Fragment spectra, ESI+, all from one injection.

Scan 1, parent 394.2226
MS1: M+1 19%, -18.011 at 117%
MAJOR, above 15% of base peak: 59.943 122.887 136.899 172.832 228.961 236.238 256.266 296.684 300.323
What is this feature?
Tentative composition C21H32NO6+. Another ion of the same compound would help confirm this. Some main peaks are unassigned, so the spectrum may be mixed. Retention 3.6 min. Collision energy 23.

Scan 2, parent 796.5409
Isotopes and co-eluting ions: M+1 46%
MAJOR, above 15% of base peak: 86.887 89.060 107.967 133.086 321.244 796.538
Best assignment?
Tentative composition C40H78NO14+. A better scan would help confirm this. Retention 3.5 min. Collision energy 23.

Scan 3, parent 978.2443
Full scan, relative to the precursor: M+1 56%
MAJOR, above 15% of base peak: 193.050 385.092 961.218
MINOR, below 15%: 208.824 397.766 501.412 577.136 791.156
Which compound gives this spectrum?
[M+NH4]+ of C50H40O20, probably O=C1OCCOC(=O)c2ccc(cc2)C(=O)OCCOC(=O)c2ccc(cc2)C(=O)OCCOC(=O)c2ccc(cc2)C(=O)OCCOC(=O)c2ccc(cc2)C(=O)OCCOC(=O)c2ccc1cc2. Estimated probability 0.80. Retention 3.6 min. Collision energy 23.
Peak formulas, by exact mass: m/z 961.218 C50H41O20+ loss of NH3; m/z 385.092 C20H17O8+; m/z 193.050 C10H9O4+
Ranked candidates for C50H40O20 [M+NH4]+: O=C1OCCOC(=O)c2ccc(cc2)C(=O)OCCOC(=O)c2ccc(cc2)C(=O)OCCOC(=O)c2ccc(cc2)C(=O)OCCOC(=O)c2ccc(cc2)C(=O)OCCOC(=O)c2ccc1cc2 (80%); none of these (20%)

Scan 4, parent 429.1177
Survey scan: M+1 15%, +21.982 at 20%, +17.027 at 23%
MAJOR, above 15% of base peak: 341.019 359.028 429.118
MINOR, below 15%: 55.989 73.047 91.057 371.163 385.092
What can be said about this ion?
Reads as siloxane background ion. Estimated probability 0.95. Retention 3.5 min. Collision energy 23.

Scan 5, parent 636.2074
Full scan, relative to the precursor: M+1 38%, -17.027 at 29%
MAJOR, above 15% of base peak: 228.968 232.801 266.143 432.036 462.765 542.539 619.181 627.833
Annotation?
Precursor loses NH3 to 619.181. Candidate ion formulas, none certain: C30H34F3N3O7P+ (56% of fragment height). Retention 3.5 min. Collision energy 23.

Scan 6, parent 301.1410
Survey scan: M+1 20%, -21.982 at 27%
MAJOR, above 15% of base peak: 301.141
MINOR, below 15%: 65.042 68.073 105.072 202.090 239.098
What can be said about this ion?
Tentative composition C16H22NaO4+. A better scan would help confirm this. Retention 3.5 min. Collision energy 23.

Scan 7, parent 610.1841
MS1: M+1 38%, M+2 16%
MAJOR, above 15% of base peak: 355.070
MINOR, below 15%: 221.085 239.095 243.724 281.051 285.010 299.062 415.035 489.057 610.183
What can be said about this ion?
Reads as siloxane background ion. Estimated probability 0.95. Retention 3.5 min. Collision energy 23.

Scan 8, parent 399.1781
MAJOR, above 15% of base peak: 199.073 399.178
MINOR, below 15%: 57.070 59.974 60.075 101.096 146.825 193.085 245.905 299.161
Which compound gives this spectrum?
Tentative composition C21H28NaO6+. A better scan would help confirm this. Estimated probability 0.70. The spectrum may be mixed. Retention 3.5 min. Collision energy 23.
Peak formulas, by exact mass: m/z 399.178 C21H28NaO6+ (precursor); m/z 299.161 C17H24NaO3+ loss of C4H4O3; m/z 199.073 C11H12NaO2+; m/z 193.085 C11H13O3+; m/z 101.096 C6H13O+; m/z 57.070 C4H9+

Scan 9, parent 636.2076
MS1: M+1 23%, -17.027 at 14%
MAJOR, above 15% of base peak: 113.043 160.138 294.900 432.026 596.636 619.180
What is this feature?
Tentative composition C33H34NO12+. A better scan would help confirm this. Some main peaks are unassigned, so the spectrum may be mixed. Retention 3.7 min. Collision energy 23.

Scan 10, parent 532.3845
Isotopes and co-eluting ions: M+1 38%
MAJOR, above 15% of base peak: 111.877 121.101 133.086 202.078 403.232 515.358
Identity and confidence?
[M+NH4]+ of C28H50O8; best candidate, uncertain: CC(C)(C)CC(C)(C)c1ccc(OCCOCCOCCOCCOCCOCCOCCO)cc1. Estimated probability 0.67. Retention 3.6 min. Collision energy 23.
Peak formulas, by exact mass: m/z 515.358 C28H51O8+ loss of NH3; m/z 403.232 C20H35O8+ loss of C8H19N; m/z 202.078 C16H10+•; m/z 121.101 C9H13+
Ranked candidates for C28H50O8 [M+NH4]+: CC(C)(C)CC(C)(C)c1ccc(OCCOCCOCCOCCOCCOCCOCCO)cc1 (67%); CCCCCC(C)(C)c1ccc(OCCOCCOCCOCCOCCOCCOCCO)cc1 (4%); none of these (29%)

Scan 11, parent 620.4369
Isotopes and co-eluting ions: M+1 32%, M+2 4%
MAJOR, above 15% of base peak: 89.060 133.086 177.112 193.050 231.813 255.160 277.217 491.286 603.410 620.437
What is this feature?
[M+NH4]+ of C32H58O10; best candidate, uncertain: Igepal CA, CC(C)(C)CC(C)(C)c1ccc(OCCOCCOCCOCCOCCOCCOCCOCCOCCO)cc1. Estimated probability 0.64. Retention 3.5 min. Collision energy 23.
Peak formulas, by exact mass: m/z 620.437 C32H62NO10+ (precursor); m/z 603.410 C32H59O10+ loss of NH3; m/z 491.286 C24H43O10+ loss of C8H19N; m/z 277.217 C18H29O2+; m/z 193.050 C10H9O4+; m/z 177.112 C8H17O4+; m/z 133.086 C6H13O3+; m/z 89.060 C4H9O2+
Ranked candidates for C32H58O10 [M+NH4]+: Igepal CA, CC(C)(C)CC(C)(C)c1ccc(OCCOCCOCCOCCOCCOCCOCCOCCOCCO)cc1 (64%); CCCCCCCCc1ccc(OCCOCCOCCOCCOCCOCCOCCOCCOCCO)cc1 (6%); none of these (30%)

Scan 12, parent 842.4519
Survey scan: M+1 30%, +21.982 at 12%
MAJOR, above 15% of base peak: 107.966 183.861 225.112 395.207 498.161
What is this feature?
Tentative composition C42H68NO16+. Estimated probability 0.52. Retention 3.7 min. Collision energy 23.
Peak formulas, by exact mass: m/z 498.161 C22H28NO12+; m/z 395.207 C21H31O7+; m/z 225.112 C12H17O4+

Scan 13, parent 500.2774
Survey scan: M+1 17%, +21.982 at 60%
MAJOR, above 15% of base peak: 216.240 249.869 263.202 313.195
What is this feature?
Tentative composition C25H43NO7P+. A better scan would help confirm this. Retention 3.5 min. Collision energy 23.

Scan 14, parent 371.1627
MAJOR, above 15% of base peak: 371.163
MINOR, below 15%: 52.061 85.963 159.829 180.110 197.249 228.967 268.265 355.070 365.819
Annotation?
Reads as siloxane background ion. A better scan would help confirm this. Estimated probability 0.93. The spectrum may be mixed. Retention 3.6 min. Collision energy 23.

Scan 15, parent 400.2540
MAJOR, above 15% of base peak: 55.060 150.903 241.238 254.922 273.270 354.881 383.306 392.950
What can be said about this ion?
The ion is C18H40O7P+. The selected precursor is its M+1 isotope peak. The spectrum may be mixed. Retention 3.6 min. Collision energy 23.

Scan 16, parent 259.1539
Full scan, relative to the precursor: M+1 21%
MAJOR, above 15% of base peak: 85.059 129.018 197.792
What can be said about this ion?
The ion is C13H23O5+. A better scan would help confirm this. Retention 3.6 min. Collision energy 23.

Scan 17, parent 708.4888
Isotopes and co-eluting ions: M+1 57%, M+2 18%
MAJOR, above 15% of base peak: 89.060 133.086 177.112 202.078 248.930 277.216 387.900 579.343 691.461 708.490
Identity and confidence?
C36H70NO12+; most likely C36H66O12 as [M+NH4]+. No structure assigned. A better scan would help confirm this. Estimated probability 0.91. Retention 3.6 min. Collision energy 23.
Peak formulas, by exact mass: m/z 708.490 C36H70NO12+ (precursor); m/z 691.461 C36H67O12+ loss of NH3; m/z 277.216 C18H29O2+; m/z 202.078 C16H10+•; m/z 177.112 C8H17O4+; m/z 133.086 C6H13O3+; m/z 89.060 C4H9O2+
Ranked candidates for C36H66O12 [M+NH4]+: Octoxynol-11, CC(C)(C)CC(C)(C)c1ccc(OCCOCCOCCOCCOCCOCCOCCOCCOCCOCCOCCO)cc1 (46%); CCCCCCCCc1ccc(OCCOCCOCCOCCOCCOCCOCCOCCOCCOCCOCCO)cc1 (10%); none of these (44%)

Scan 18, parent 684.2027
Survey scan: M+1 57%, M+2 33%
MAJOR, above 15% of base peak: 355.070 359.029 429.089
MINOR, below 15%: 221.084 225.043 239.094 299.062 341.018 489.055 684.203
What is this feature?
Reads as siloxane background ion. Estimated probability 0.95. Retention 3.6 min. Collision energy 23.

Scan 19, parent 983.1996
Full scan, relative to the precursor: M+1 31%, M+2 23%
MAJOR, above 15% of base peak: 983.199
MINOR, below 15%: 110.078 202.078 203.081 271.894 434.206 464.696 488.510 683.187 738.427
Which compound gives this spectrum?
The ion is C50H40NaO20+. Another ion of the same compound would help confirm this. Retention 3.6 min. Collision energy 23.

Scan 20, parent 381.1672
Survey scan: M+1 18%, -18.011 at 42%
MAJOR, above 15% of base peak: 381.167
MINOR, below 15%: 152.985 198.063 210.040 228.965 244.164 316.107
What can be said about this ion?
Tentative composition C21H26NaO5+. Another ion of the same compound would help confirm this. Retention 3.7 min. Collision energy 23.

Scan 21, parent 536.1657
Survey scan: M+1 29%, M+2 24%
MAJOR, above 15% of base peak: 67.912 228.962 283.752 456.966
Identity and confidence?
Reads as siloxane background ion. A better scan would help confirm this. Estimated probability 0.93. Retention 3.5 min. Collision energy 23.

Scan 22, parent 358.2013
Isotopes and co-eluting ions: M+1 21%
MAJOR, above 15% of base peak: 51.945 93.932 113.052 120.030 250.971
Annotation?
Tentative composition C21H28NO4+. A better scan would help confirm this. Retention 3.5 min. Collision energy 23.

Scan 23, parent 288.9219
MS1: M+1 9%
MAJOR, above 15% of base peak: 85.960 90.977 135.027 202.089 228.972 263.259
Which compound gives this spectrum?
Reads as inorganic or metal-containing ion. A better scan would help confirm this. Estimated probability 0.78. Retention 3.5 min. Collision energy 23.

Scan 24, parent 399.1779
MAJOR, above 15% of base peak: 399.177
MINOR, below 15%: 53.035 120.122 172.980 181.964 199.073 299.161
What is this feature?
Tentative composition C21H28NaO6+. A better scan would help confirm this. Estimated probability 0.72. The spectrum may be mixed. Retention 3.7 min. Collision energy 23.
Peak formulas, by exact mass: m/z 399.177 C21H28NaO6+ (precursor); m/z 299.161 C17H24NaO3+ loss of C4H4O3; m/z 199.073 C11H12NaO2+

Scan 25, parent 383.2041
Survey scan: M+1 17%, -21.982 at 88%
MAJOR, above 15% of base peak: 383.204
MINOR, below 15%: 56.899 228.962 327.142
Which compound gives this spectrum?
Tentative composition C18H32NaO7+. A better scan would help confirm this. Retention 3.6 min. Collision energy 23.

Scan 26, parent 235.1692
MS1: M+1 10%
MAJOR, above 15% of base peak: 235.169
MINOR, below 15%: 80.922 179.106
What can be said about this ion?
The ion is C15H23O2+. A better scan would help confirm this. Estimated probability 0.96. Retention 3.5 min. Collision energy 23.
Peak formulas, by exact mass: m/z 235.169 C15H23O2+ (precursor); m/z 179.106 C11H15O2+ loss of C4H8

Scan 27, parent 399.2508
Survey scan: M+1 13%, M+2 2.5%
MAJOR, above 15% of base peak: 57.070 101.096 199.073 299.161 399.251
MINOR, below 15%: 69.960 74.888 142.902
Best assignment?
[M+H]+ of C18H39O7P, probably Tri(butoxyethyl)phosphate, CCCCOCCOP(=O)(OCCOCCCC)OCCOCCCC. Class: Organic phosphoric acids and derivatives. Estimated probability 0.87. Retention 3.5 min. Collision energy 23.
Peak formulas, by exact mass: m/z 399.251 C18H40O7P+ (precursor); m/z 299.161 C12H28O6P+ loss of C6H12O; m/z 199.073 C6H16O5P+; m/z 101.096 C6H13O+; m/z 57.070 C4H9+
Ranked candidates for C18H39O7P [M+H]+: Tri(butoxyethyl)phosphate, CCCCOCCOP(=O)(OCCOCCCC)OCCOCCCC (87%); none of these (13%)

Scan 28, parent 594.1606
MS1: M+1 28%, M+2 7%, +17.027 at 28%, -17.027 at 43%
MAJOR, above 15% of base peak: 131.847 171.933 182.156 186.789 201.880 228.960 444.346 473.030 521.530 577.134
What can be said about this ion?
Tentative composition C30H28NO12+. A better scan would help confirm this. Some main peaks are unassigned, so the spectrum may be mixed. Retention 3.6 min. Collision energy 23.

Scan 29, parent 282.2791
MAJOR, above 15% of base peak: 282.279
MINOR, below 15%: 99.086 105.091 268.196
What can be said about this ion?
Tentative composition C18H36NO+. Possibly formed in the source. The spectrum may be mixed. Retention 3.5 min. Collision energy 23.

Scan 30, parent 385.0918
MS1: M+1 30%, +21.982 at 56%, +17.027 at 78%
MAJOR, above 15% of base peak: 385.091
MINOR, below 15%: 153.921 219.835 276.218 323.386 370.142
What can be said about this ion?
Tentative composition C20H17O8+. A better scan would help confirm this. Retention 3.7 min. Collision energy 23.

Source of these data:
Species: Homo sapiens
Mass spectrometer: Thermo Orbitrap Exploris 240
Treatment: HCMV infection (TB40/E-GFP)
Time: 24 hours post infection
Strain: HFF-hTERT fibroblasts
Material: cultured fibroblast cells
Run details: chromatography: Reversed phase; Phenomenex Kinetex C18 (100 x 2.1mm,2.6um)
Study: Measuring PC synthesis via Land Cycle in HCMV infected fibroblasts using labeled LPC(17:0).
